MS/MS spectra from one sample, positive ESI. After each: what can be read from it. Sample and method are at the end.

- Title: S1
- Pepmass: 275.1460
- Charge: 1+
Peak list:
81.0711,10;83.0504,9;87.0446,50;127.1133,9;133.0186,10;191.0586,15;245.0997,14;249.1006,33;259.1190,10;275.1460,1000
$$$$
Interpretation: Tentatively 2,5,8,11,14-Pentaoxahexadecan-16-ol, COCCOCCOCCOCCOCCO (C11H24O6, [M+Na]+). This ion alone may not settle the call. RT = 1.7 min.
Peak assignments: m/z 81.0711 C6H9+; m/z 83.0504 C5H7O+; m/z 87.0446 C4H7O2+; m/z 127.1133 C8H15O+; m/z 245.0997 C9H18NaO6+; m/z 275.1460 C11H24NaO6+ (precursor)

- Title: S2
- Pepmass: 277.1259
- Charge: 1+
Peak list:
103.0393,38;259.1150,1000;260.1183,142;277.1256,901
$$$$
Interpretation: C10H22NaO7+; most likely C10H22O7 as [M+Na]+. No structure assigned. RT = 1.2 min.
Peak assignments: m/z 259.1150 C10H20NaO6+; m/z 277.1256 C10H22NaO7+ (precursor)
Candidates for C10H22O7 [M+Na]+, with the chance of each: 0.10 Dipentaerythritol, OCC(CO)(CO)COCC(CO)(CO)CO; 0.90 not listed

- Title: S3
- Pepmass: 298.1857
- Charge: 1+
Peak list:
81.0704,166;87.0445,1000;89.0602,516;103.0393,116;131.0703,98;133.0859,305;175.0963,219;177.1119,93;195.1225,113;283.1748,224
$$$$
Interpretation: C12H28NO7+; most likely C12H24O7 as [M+NH4]+. No structure assigned. RT = 1.7 min.
Peak assignments: m/z 81.0704 C6H9+; m/z 87.0445 C4H7O2+; m/z 89.0602 C4H9O2+; m/z 103.0393 C4H7O3+; m/z 131.0703 C6H11O3+; m/z 195.1225 C8H19O5+

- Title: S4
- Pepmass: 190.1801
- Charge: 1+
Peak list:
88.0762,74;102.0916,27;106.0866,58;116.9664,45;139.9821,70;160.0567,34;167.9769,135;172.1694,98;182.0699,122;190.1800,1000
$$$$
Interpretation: Tentative composition C10H24NO2+. RT = 1.7 min

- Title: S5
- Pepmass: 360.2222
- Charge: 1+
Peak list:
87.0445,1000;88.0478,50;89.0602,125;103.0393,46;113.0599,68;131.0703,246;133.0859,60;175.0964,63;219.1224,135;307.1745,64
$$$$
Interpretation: Low-mass fragments fit 89.0602 C4H9O2+, 87.0445 C4H7O2+. Formula candidates: C18H34NO4S+ 0.12. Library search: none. RT = 1.7 min

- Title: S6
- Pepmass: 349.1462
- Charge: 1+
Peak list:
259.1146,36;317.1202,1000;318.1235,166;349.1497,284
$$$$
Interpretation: C13H26NaO9+; most likely C13H26O9 as [M+Na]+. No structure assigned. RT = 1.6 min.
Peak assignments: m/z 317.1202 C12H22NaO8+; m/z 349.1497 C13H26NaO9+ (precursor)

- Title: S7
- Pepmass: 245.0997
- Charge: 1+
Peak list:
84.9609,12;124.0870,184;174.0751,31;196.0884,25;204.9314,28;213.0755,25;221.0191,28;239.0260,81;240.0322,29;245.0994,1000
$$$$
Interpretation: Tentative composition C9H18NaO6+. This ion alone may not settle the call. RT = 1.4 min

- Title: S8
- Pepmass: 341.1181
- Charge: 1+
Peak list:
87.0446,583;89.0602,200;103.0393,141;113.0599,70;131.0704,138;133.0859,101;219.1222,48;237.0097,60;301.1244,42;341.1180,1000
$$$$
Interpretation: Low-mass fragments fit 89.0602 C4H9O2+, 87.0446 C4H7O2+. Commonly read as 89.0602 (polyethylene glycol unit), though other structures fit. Formula candidates: C11H21N2O10+ 0.17. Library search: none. RT = 1.7 min

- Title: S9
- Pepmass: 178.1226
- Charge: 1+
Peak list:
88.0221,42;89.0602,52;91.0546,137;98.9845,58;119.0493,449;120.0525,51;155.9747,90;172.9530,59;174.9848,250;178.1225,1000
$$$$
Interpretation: Tentative composition C11H16NO+. RT = 1.2 min.
Peak assignments: m/z 91.0546 C7H7+; m/z 119.0493 C8H7O+; m/z 178.1225 C11H16NO+ (precursor)

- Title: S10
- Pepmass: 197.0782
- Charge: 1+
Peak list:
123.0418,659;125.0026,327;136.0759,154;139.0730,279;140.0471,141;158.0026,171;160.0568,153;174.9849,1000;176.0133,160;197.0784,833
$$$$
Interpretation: C8H14NaO4+; most likely C8H14O4 as [M+Na]+. No structure assigned. RT = 1.6 min

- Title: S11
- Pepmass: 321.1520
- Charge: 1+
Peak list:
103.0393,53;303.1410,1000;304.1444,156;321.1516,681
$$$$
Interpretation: Precursor loses H2O to 303.1410. Formula candidates: C21H21O3+ 0.58. The first would be C21H20O3 as [M+H]+. Assuming C21H21O3+: fragments: 303.1410 C21H19O2+, 103.0393 C4H7O3+. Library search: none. RT = 1.7 min

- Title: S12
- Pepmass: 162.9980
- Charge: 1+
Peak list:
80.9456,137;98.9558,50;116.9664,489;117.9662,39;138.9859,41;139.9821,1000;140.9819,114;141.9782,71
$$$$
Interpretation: Reads as inorganic or metal-containing ion. RT = 1.2 min

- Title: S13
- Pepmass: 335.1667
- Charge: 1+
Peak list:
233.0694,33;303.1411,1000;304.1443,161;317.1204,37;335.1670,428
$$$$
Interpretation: Tentative composition C13H28NaO8+. This ion alone may not settle the call. RT = 1.6 min.
Peak assignments: m/z 303.1411 C12H24NaO7+; m/z 335.1670 C13H28NaO8+ (precursor)

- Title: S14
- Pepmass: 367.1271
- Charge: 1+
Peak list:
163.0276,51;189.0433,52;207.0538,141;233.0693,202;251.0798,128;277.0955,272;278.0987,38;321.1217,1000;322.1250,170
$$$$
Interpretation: Precursor loses CH2O2 to 321.1217. Formula candidates: C15H19N4O7+ 0.09. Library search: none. RT = 1.6 min

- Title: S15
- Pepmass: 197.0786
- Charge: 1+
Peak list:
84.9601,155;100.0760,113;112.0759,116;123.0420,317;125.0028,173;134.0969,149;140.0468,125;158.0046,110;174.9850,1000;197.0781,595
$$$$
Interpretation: Tentative composition C8H14NaO4+. Some main peaks are unassigned, so the spectrum may be mixed. RT = 1.1 min

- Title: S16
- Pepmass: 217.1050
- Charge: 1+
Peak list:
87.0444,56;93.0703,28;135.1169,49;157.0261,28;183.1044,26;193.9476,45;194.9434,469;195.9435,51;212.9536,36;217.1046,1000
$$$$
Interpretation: Reads as inorganic or metal-containing ion. RT = 1.4 min

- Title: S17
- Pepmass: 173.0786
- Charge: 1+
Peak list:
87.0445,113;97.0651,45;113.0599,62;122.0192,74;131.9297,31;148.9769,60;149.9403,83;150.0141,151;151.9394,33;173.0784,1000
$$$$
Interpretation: Tentative composition C6H14NaO4+. The call may need more than this one scan. RT = 1.3 min

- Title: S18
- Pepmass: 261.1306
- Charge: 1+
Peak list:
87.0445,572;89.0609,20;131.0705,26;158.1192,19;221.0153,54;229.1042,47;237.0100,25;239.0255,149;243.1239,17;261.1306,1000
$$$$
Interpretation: [M+Na]+ of C10H22O6; a weak lead is pentaethylene glycol, OCCOCCOCCOCCOCCO or something close to it. This ion alone may not settle the call. RT = 1.5 min.
Peak assignments: m/z 87.0445 C4H7O2+; m/z 131.0705 C6H11O3+; m/z 229.1042 C9H18NaO5+; m/z 261.1306 C10H22NaO6+ (precursor)

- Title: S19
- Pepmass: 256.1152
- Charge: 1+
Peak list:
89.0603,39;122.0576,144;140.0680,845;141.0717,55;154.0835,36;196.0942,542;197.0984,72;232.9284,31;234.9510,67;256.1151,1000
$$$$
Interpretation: Tentative composition C10H19NNaO5+. RT = 1.5 min.
Peak assignments: m/z 89.0603 C4H9O2+; m/z 122.0576 C5H9NNaO+; m/z 140.0680 C5H11NNaO2+; m/z 154.0835 C6H13NNaO2+; m/z 196.0942 C8H15NNaO3+; m/z 256.1151 C10H19NNaO5+ (precursor)

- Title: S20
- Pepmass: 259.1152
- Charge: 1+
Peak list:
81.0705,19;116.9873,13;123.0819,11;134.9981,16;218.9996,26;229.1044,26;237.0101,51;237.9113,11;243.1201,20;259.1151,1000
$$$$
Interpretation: Precursor loses CH2O to 229.1044. Low-mass fragments fit 81.0705 C6H9+. No formula scored well. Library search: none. RT = 1.6 min

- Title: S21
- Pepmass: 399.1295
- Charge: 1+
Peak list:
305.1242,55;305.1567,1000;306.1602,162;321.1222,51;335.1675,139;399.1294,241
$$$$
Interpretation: Formula candidates: C20H20FN4O2S+ 0.90. The first would be C20H19FN4O2S as [M+H]+. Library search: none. RT = 1.1 min

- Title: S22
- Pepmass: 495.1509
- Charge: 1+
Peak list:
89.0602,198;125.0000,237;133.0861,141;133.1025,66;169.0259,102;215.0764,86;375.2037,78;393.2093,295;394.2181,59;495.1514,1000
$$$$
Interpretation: Low-mass fragments fit 89.0602 C4H9O2+. Commonly read as 89.0602 (polyethylene glycol unit), though other structures fit. No formula scored well. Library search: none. RT = 1.5 min

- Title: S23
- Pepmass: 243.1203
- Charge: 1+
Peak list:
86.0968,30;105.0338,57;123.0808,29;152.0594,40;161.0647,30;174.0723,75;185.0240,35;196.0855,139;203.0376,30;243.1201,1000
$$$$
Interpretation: Low-mass fragments fit 86.0968 C5H12N+. Commonly read as 86.0968 (leucine or isoleucine immonium), though other structures fit. No formula scored well. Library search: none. RT = 1.6 min

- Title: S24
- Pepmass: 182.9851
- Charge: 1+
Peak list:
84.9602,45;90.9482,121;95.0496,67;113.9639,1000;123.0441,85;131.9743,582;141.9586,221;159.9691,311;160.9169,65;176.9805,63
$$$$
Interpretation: Reads as inorganic or metal-containing ion. RT = 1.2 min

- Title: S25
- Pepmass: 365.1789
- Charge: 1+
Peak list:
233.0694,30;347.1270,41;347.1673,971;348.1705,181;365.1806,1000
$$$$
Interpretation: Precursor loses H2O to 347.1673. Formula candidates: C15H26N4NaO5+ 0.10. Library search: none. RT = 1.7 min

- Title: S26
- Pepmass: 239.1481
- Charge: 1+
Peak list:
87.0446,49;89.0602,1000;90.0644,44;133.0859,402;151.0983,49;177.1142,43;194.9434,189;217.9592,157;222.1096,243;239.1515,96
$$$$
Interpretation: Likely pentaethylene glycol, OCCOCCOCCOCCOCCO (C10H22O6, [M+H]+). RT = 1.4 min.
Peak assignments: m/z 87.0446 C4H7O2+; m/z 89.0602 C4H9O2+; m/z 151.0983 C6H15O4+; m/z 239.1515 C10H23O6+ (precursor)
Candidates for C10H22O6 [M+H]+, with the chance of each: 0.75 pentaethylene glycol, OCCOCCOCCOCCOCCO; 0.25 not listed

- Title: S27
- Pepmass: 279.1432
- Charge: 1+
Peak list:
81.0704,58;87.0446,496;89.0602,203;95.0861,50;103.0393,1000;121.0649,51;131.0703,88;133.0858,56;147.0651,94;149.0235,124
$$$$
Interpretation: C12H23O7+; most likely C12H22O7 as [M+H]+. No structure assigned. RT = 1.5 min.
Peak assignments: m/z 81.0704 C6H9+; m/z 87.0446 C4H7O2+; m/z 89.0602 C4H9O2+; m/z 95.0861 C7H11+; m/z 103.0393 C4H7O3+; m/z 121.0649 C8H9O+; m/z 131.0703 C6H11O3+; m/z 147.0651 C6H11O4+; m/z 149.0235 C8H5O3+
Candidates for C12H22O7 [M+H]+, with the chance of each: 0.28 1,4,7,10,13,16-hexaoxacyclooctadecan-2-one, O=C1COCCOCCOCCOCCOCCO1; 0.72 not listed

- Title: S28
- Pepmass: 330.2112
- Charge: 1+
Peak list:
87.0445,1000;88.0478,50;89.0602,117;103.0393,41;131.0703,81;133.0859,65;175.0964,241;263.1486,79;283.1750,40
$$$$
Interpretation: C13H32NO8+; most likely C13H28O8 as [M+NH4]+. No structure assigned. A better scan would help confirm this. RT = 1.5 min.
Peak assignments: m/z 87.0445 C4H7O2+; m/z 89.0602 C4H9O2+; m/z 103.0393 C4H7O3+; m/z 131.0703 C6H11O3+; m/z 175.0964 C8H15O4+; m/z 263.1486 C12H23O6+; m/z 283.1750 C12H27O7+
Candidates for C13H28O8 [M+NH4]+, with the chance of each: 0.27 OCCOCCOCCOCCOCCOCC(O)CO; 0.73 not listed

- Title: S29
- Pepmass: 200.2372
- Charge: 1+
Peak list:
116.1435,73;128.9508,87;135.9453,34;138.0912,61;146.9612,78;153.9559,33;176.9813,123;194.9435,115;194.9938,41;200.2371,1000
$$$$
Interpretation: Reads as inorganic or metal-containing ion. RT = 1.4 min

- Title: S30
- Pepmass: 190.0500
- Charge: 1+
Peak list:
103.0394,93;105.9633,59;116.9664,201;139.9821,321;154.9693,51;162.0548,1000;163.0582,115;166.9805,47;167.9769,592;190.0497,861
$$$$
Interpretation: Likely Kynurenic acid, O=C(O)c1cc(=O)c2ccccc2[nH]1 (C10H7NO3, [M+H]+). RT = 1.5 min

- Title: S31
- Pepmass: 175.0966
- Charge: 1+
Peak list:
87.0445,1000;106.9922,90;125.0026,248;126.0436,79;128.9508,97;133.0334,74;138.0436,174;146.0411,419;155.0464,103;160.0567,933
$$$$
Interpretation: C8H15O4+; most likely C8H14O4 as [M+H]+. No structure assigned. Some main peaks are unassigned, so the spectrum may be mixed. RT = 1.7 min

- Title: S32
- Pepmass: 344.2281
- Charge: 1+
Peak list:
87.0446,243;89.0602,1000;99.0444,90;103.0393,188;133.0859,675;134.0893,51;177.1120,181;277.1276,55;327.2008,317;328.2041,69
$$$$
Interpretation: Likely heptaethylene glycol, OCCOCCOCCOCCOCCOCCOCCO (C14H30O8, [M+NH4]+). RT = 1.7 min.
Peak assignments: m/z 87.0446 C4H7O2+; m/z 89.0602 C4H9O2+; m/z 99.0444 C5H7O2+; m/z 103.0393 C4H7O3+; m/z 327.2008 C14H31O8+
Candidates for C14H30O8 [M+NH4]+, with the chance of each: 0.80 heptaethylene glycol, OCCOCCOCCOCCOCCOCCOCCO; 0.20 not listed

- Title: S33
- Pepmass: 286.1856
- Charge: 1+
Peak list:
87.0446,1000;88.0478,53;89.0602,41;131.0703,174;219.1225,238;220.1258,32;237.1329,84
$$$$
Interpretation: C11H28NO7+; most likely C11H24O7 as [M+NH4]+. No structure assigned. RT = 1.3 min.
Peak assignments: m/z 87.0446 C4H7O2+; m/z 89.0602 C4H9O2+; m/z 131.0703 C6H11O3+; m/z 219.1225 C10H19O5+; m/z 237.1329 C10H21O6+
Candidates for C11H24O7 [M+NH4]+, with the chance of each: 0.15 COC(O)COCCOCCOCCOCCO; 0.85 not listed

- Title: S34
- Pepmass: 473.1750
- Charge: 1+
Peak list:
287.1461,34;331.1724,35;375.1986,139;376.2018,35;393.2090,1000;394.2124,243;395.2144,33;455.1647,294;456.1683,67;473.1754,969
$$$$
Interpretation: C16H35NaO12P+; most likely C16H35O12P as [M+Na]+. No structure assigned. A better scan would help confirm this. RT = 1.6 min.
Peak assignments: m/z 375.1986 C16H32NaO8+; m/z 393.2090 C16H34NaO9+; m/z 455.1647 C16H33NaO11P+; m/z 473.1754 C16H35NaO12P+ (precursor)
Candidates for C16H35O12P [M+Na]+, with the chance of each: 0.14 O=P(O)(O)OCCOCCOCCOCCOCCOCCOCCOCCO (in silico); 0.86 not listed

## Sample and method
Sample origin: Homo sapiens
MS platform: Q Exactive
Preparation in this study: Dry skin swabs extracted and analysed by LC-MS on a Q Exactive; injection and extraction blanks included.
Time: 6 days since placement
Clinical group: post rupture
Material: skin swab, left hip (dry swab)
Study: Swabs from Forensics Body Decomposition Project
